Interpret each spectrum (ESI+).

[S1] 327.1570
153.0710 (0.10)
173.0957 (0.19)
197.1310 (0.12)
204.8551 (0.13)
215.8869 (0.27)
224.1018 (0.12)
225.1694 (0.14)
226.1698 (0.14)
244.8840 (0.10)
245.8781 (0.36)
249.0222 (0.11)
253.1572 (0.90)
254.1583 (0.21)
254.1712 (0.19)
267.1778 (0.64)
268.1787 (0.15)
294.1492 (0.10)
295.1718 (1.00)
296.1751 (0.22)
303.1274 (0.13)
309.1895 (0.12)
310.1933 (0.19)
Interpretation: Best ion formula, uncertain: C18H24NaO4+. Much of the strong signal is not assigned to this ion. RT 5.7 min.

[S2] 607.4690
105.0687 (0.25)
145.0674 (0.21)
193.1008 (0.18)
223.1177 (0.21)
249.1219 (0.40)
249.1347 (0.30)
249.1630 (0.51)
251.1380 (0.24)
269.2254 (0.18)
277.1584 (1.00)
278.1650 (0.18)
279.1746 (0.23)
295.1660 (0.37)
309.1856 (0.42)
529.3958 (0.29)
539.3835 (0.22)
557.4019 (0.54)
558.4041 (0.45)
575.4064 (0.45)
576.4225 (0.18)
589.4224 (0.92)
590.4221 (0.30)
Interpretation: Unassigned. RT 5.8 min.

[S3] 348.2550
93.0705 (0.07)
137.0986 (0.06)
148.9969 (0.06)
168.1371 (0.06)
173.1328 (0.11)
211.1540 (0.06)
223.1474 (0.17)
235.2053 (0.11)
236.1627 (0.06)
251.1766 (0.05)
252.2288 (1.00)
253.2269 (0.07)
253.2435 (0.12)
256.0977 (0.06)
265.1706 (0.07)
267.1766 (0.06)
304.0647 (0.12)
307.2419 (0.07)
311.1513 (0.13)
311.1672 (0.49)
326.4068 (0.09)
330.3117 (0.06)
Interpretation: Best ion formula, uncertain: C21H34NO3+. This scan alone may not settle the call. Much of the strong signal is not assigned to this ion. RT 6.0 min.

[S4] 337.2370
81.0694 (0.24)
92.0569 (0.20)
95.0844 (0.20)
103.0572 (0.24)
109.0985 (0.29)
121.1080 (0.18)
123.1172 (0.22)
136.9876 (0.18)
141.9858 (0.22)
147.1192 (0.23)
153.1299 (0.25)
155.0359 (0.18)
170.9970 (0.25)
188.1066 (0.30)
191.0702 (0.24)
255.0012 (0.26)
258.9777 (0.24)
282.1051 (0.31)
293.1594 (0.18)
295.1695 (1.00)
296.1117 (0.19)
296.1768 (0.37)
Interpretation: Best ion formula, uncertain: C20H33O4+. This scan alone may not settle the call. RT 5.7 min.

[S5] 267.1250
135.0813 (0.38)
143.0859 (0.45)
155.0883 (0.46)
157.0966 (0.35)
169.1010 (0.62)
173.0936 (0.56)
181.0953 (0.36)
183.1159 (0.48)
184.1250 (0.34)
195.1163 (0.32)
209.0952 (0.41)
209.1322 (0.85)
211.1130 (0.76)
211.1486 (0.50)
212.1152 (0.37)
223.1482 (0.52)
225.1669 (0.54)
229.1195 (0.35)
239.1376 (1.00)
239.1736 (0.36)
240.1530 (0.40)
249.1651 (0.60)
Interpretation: Mass differences fit C5H8O4 to 135.0813. Small ions: 143.0859 C11H11+, 135.0813 C9H11O+. RT 5.8 min.

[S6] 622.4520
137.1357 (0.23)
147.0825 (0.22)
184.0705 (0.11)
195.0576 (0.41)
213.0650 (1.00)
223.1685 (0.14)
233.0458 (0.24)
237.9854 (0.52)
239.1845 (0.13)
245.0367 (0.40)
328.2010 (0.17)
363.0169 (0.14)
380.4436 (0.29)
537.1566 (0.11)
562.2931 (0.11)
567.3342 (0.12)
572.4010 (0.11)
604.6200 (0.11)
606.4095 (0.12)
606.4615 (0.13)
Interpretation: Best ion formula, uncertain: C30H65NNaO10+. This ion alone may not settle the call. RT 5.8 min.

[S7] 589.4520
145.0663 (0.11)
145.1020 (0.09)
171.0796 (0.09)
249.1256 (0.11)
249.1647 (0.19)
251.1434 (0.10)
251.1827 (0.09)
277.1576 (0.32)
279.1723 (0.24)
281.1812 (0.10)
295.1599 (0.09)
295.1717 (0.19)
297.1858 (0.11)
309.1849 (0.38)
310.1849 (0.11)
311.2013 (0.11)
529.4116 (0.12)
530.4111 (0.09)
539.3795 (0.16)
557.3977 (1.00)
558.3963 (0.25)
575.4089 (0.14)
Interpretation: Small ions: 145.1020 C11H13+. RT 5.9 min.

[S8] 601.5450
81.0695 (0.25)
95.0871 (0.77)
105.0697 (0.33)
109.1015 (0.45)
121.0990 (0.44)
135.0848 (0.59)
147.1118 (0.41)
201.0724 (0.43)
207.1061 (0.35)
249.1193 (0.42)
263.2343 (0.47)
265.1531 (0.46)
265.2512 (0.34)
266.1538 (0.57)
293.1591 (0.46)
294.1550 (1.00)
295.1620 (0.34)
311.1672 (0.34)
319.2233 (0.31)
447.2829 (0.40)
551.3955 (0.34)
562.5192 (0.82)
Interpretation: Small ions: 109.1015 C8H13+, 105.0697 C8H9+, 81.0695 C6H9+. RT 6.1 min.

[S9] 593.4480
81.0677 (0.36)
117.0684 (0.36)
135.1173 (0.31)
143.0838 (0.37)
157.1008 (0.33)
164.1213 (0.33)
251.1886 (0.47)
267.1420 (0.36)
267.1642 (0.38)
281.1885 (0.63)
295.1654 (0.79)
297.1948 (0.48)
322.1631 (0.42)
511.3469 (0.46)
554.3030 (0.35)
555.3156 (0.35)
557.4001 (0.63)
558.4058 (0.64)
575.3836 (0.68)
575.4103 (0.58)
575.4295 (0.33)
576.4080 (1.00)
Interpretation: Small ions: 135.1173 C10H15+. RT 5.8 min.

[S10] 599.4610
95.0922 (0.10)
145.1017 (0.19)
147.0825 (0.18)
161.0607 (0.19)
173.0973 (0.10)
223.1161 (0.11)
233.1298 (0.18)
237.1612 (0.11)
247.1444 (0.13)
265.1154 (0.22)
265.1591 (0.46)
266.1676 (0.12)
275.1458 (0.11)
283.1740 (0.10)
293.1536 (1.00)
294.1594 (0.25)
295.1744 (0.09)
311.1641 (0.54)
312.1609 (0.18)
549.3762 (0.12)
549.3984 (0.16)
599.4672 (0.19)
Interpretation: Small ions: 145.1017 C11H13+. RT 6.1 min.

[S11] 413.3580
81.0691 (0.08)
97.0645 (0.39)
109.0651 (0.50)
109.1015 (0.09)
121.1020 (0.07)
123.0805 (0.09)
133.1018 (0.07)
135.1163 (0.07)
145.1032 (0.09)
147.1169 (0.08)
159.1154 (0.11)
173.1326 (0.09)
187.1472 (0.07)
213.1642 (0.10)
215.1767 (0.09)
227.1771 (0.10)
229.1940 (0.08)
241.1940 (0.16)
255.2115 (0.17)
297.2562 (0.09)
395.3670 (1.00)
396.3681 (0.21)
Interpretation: Small ions: 173.1326 C13H17+, 147.1169 C11H15+, 133.1018 C10H13+, 121.1020 C9H13+, 109.1015 C8H13+, 109.0651 C7H9O+. RT 5.9 min.

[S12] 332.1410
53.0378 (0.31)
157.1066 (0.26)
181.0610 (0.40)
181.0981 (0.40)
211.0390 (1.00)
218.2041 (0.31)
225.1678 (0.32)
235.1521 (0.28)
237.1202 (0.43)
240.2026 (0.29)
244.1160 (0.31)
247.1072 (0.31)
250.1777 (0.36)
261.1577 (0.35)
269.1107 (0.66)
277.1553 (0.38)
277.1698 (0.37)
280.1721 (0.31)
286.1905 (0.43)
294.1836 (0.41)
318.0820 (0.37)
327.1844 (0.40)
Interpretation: Best ion formula, uncertain: C17H19FN3O3+. RT 6.1 min.

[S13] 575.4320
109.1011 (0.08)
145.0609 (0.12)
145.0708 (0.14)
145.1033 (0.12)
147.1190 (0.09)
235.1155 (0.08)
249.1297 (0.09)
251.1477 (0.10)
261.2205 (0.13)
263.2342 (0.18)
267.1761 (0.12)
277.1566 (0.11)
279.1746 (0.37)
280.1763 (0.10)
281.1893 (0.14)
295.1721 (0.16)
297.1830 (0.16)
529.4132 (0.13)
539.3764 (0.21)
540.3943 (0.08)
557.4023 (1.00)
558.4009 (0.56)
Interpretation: Small ions: 145.0609 C5H9N2O3+, 109.1011 C8H13+. RT 5.9 min.

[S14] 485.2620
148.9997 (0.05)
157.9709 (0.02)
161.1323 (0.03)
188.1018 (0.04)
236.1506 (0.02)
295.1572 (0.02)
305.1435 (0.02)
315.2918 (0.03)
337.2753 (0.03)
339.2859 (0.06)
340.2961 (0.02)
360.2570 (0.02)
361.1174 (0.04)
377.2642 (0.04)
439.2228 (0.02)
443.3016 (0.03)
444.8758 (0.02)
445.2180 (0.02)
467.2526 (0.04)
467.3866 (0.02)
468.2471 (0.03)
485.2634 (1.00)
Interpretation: Mass differences fit H2O to 467.2526. Small ions: 161.1323 C12H17+. RT 5.8 min.

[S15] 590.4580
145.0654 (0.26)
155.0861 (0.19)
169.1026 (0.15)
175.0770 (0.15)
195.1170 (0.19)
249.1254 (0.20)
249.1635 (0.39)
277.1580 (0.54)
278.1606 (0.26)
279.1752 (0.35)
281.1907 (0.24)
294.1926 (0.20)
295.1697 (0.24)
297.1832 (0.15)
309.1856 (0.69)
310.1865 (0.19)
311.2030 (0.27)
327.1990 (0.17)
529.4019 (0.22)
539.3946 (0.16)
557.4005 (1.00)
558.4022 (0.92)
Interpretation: Small ions: 155.0861 C12H11+. RT 6.1 min.

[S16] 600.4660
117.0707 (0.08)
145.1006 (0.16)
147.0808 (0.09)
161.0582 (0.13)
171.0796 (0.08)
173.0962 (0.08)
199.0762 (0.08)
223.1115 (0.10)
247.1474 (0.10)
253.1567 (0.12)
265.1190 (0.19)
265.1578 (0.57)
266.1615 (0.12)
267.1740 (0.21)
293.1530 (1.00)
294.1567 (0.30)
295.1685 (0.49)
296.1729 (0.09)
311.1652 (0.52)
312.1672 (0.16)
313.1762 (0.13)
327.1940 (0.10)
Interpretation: Small ions: 117.0707 C9H9+. RT 5.9 min.

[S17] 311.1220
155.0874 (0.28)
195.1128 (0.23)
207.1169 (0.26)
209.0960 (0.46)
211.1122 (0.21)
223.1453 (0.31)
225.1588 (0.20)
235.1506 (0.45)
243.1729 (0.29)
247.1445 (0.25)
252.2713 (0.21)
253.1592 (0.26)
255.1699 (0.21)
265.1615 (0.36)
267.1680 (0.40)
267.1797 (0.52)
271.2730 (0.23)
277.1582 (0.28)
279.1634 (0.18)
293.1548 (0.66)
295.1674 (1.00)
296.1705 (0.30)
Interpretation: No annotation. RT 5.9 min.

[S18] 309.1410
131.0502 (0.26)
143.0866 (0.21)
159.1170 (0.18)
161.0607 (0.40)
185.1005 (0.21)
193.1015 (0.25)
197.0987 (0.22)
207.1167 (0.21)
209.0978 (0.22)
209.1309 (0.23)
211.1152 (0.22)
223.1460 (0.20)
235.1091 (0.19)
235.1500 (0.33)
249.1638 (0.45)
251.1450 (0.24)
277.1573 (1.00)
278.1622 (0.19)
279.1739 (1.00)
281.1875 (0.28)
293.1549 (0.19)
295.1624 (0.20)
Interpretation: Small ions: 143.0866 C11H11+. RT 6.0 min.

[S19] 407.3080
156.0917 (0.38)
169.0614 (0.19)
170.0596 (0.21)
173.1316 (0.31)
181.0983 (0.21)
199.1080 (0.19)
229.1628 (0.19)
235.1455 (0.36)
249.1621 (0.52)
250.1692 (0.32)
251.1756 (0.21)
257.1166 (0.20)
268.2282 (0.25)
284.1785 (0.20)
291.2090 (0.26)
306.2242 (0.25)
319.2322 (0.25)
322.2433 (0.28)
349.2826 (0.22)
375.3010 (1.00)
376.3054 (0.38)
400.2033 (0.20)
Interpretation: Small ions: 169.0614 C7H9N2O3+. RT 6.0 min.

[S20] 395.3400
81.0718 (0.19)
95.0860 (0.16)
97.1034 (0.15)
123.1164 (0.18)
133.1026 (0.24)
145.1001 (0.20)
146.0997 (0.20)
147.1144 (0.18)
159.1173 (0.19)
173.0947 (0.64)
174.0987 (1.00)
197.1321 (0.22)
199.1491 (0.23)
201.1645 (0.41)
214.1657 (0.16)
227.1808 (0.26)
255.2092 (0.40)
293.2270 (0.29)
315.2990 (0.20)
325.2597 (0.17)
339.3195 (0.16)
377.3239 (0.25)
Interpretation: Small ions: 159.1173 C12H15+, 123.1164 C9H15+, 95.0860 C7H11+. RT 5.8 min.

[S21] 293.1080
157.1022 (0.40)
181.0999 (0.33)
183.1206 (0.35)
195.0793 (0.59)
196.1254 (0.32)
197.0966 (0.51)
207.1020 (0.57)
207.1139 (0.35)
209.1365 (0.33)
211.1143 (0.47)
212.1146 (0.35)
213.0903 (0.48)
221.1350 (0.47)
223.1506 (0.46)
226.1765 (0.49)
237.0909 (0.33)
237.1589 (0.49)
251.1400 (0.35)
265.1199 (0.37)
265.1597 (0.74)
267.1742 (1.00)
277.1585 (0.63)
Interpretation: Small ions: 157.1022 C12H13+. RT 6.0 min.

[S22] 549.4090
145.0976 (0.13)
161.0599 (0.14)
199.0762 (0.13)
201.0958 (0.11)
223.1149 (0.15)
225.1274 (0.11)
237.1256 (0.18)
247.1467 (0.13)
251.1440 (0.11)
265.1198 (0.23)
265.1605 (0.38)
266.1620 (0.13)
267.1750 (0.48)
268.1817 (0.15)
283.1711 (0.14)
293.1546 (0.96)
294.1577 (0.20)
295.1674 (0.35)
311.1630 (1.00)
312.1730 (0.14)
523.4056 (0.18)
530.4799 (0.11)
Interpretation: Small ions: 145.0976 C6H13N2O2+. RT 5.8 min.

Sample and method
Instrument: Xevo TQ MS
Run details: run type: blank
Dataset: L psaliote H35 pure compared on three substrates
